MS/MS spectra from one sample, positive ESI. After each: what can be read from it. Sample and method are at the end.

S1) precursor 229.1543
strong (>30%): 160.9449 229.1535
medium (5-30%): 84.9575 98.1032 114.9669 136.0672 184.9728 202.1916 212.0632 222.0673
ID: Ion formula probably C11H21N2O3+. This scan alone may not settle the call. Much of the strong signal is not assigned to this ion. tR 0.9 min.

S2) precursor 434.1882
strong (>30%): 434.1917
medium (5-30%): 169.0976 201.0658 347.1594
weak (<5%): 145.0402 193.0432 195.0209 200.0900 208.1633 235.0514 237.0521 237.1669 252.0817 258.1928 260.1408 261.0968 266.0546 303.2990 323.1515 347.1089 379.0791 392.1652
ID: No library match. No confident formula. tR 0.6 min.

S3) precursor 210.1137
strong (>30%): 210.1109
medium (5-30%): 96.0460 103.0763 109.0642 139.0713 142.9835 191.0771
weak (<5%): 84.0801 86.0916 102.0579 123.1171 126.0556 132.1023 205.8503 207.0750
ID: Ion formula probably C11H16NO3+. This scan alone may not settle the call. tR 2.0 min.

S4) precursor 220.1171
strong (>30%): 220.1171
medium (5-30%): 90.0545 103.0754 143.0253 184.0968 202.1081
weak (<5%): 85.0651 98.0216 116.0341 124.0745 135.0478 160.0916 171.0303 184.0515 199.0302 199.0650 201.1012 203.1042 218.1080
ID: Likely formula C9H17NO5 ([M+H]+, ion C9H18NO5+). tR 0.9 min.
Ranked candidates for C9H17NO5 [M+H]+: pantothenic acid, CC(C)(CO)C(O)C(=O)NCCC(=O)O, p=0.43 | none of these, p=0.57

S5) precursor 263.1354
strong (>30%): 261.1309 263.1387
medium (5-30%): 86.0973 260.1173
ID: Ion formula probably C12H20N2NaO3+. Another ion of the same compound would help confirm this. tR 1.8 min.

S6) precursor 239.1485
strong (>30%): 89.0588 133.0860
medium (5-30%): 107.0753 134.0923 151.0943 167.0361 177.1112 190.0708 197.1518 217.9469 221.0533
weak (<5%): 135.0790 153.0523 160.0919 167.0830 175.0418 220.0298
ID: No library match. Formula candidates: C10H23O6+ (score 0.78, explains 39%). If right, neutral C10H22O6, [M+H]+. By mass alone: 133.0860 C6H13O3+, 89.0588 C4H9O2+. tR 1.7 min.

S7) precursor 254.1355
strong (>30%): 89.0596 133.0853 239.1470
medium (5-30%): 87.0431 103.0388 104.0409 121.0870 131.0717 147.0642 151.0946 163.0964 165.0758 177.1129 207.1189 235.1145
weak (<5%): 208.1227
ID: Ion formula probably C11H21NNaO4+. Another ion of the same compound would help confirm this. tR 1.8 min.

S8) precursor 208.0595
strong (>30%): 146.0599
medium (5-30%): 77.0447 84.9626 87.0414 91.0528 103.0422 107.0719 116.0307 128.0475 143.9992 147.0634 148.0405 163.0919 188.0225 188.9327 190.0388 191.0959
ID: Ion formula probably C10H10NO4+. tR 0.9 min.

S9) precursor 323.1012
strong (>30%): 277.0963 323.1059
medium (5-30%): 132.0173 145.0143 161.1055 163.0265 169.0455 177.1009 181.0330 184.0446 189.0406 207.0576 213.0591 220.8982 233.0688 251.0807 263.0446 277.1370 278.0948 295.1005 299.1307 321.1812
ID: Likely metal adduct ion. tR 1.7 min.

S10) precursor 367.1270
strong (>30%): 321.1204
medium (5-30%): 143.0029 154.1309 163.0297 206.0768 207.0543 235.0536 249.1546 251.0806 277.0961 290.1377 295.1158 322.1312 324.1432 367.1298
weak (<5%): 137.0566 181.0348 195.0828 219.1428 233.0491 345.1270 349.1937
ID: Likely formula C18H17F3N2O3 ([M+H]+, ion C18H18F3N2O3+). This scan alone may not settle the call. tR 2.1 min.
Ranked candidates for C18H17F3N2O3 [M+H]+: Ridogrel, O=C(O)CCCCON=C(c1cccnc1)c1cccc(C(F)(F)F)c1, p=0.25 | none of these, p=0.75

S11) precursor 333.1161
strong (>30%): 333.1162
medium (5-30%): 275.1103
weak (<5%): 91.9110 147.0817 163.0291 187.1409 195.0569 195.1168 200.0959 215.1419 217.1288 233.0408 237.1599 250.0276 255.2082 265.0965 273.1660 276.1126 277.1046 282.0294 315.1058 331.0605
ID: Ion formula probably C12H22NaO9+. This scan alone may not settle the call. tR 2.2 min.

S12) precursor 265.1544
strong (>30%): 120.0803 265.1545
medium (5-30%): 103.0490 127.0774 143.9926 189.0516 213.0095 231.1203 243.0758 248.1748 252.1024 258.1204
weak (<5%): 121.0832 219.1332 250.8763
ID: Likely formula C14H20N2O3 ([M+H]+, ion C14H21N2O3+). Class: Carboxylic acids and derivatives. tR 2.1 min.

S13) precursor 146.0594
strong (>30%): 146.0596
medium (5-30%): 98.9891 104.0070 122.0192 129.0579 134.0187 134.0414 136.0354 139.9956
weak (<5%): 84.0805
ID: Ion formula probably C9H8NO+. This scan alone may not settle the call. tR 0.9 min.

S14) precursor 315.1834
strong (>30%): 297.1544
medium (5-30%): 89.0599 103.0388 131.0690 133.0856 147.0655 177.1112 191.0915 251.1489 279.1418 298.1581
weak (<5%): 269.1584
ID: Probably not a sample metabolite as such: magnesium adduct ion, MgC15H31O3S+. tR 2.2 min.

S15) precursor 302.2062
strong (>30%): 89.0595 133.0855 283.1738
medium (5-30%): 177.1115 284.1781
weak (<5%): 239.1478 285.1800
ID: Probably not a sample metabolite as such: magnesium adduct ion, MgC16H31O2Na+. tR 2.1 min.

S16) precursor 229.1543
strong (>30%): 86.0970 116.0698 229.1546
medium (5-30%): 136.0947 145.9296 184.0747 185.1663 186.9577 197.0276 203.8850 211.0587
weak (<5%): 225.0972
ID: [M+H]+ of C11H20N2O3; a weak lead is H-Ile-Pro-OH, CCC(C)C(N)C(=O)N1CCCC1C(=O)O or something close to it. tR 1.8 min.
Ranked candidates for C11H20N2O3 [M+H]+: H-Ile-Pro-OH, CCC(C)C(N)C(=O)N1CCCC1C(=O)O, p=0.36 | Leucylproline, CC(C)CC(N)C(=O)N1CCCC1C(=O)O, p=0.07 | none of these, p=0.57

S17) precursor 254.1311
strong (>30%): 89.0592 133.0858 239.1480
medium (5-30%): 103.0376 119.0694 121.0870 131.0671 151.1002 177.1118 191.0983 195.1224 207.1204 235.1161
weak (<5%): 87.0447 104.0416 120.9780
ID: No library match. No confident formula. tR 1.8 min.

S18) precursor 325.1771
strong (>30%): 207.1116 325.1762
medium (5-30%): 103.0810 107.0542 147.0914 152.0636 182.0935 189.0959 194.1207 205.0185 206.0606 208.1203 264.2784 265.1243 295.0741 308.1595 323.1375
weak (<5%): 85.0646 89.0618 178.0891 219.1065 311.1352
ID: Ion formula probably C16H25N2O5+. This scan alone may not settle the call. tR 2.2 min.

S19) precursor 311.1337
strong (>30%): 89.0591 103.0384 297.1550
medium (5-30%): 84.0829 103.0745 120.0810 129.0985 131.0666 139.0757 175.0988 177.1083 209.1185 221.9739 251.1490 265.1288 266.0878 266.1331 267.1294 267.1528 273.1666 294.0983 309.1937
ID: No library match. No confident formula. Mass differences fit CH2O2 to 265.1288. By mass alone: 120.0810 C8H10N+, 103.0384 C4H7O3+, 89.0591 C4H9O2+. tR 2.2 min.

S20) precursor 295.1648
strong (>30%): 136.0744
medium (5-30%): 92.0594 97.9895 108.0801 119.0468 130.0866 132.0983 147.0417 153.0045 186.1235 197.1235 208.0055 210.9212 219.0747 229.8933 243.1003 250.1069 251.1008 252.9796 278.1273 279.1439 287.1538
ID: [M+H]+ of C15H22N2O4; a weak lead is H-Tyr-Leu-OH, CC(C)CC(NC(=O)C(N)Cc1ccc(O)cc1)C(=O)O or something close to it. tR 2.0 min.
Ranked candidates for C15H22N2O4 [M+H]+: H-Tyr-Leu-OH, CC(C)CC(NC(=O)C(N)Cc1ccc(O)cc1)C(=O)O, p=0.21 | H-Tyr-Ile-OH, CCC(C)C(NC(=O)C(N)Cc1ccc(O)cc1)C(=O)O, p=0.05 | none of these, p=0.74

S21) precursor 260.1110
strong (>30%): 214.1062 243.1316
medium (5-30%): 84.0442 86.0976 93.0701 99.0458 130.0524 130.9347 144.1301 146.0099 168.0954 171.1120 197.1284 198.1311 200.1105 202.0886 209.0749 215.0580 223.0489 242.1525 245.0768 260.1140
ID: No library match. No confident formula. Mass differences fit CH2O2 to 214.1062. By mass alone: 93.0701 C7H9+, 84.0442 C4H6NO+. tR 0.8 min.

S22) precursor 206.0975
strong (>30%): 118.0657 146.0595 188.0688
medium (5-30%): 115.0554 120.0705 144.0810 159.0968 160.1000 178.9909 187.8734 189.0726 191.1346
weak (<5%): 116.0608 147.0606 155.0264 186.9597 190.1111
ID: Ion formula probably C15H12N+. May be an in-source fragment. Much of the strong signal is not assigned to this ion. tR 1.3 min.

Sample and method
Source: Homo sapiens
MS platform: maXis impact HD
Preparation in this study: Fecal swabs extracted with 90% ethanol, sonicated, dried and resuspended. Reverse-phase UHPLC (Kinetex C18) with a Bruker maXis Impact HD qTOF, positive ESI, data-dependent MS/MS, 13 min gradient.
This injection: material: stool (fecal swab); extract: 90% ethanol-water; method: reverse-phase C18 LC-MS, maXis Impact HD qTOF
Dataset: American Gut Phase 1 - Metabolomics
Accession: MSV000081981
